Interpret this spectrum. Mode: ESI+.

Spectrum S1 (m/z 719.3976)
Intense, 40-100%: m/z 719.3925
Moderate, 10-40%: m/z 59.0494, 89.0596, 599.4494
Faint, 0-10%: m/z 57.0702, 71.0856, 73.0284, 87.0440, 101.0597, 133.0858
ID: Small ions: 133.0858 C6H13O3+, 101.0597 C5H9O2+, 89.0596 C4H9O2+, 87.0440 C4H7O2+, 73.0284 C3H5O2+, 71.0856 C5H11+, 59.0494 C3H7O+, 57.0702 C4H9+. Often a marker: 133.0858 (polyethylene glycol unit), 89.0596 (polyethylene glycol unit); isomers are possible. No formula scored well. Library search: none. Retention 9.4 min.

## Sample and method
MS platform: Q Exactive
Study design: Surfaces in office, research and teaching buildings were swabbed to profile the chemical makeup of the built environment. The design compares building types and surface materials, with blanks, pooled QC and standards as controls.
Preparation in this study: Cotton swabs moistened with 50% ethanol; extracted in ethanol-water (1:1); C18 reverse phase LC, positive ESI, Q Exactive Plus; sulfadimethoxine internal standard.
Method: C18 positive ESI Q Exactive Plus
Run type: pooled QC
Data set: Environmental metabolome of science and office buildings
Tags: built environment
MassIVE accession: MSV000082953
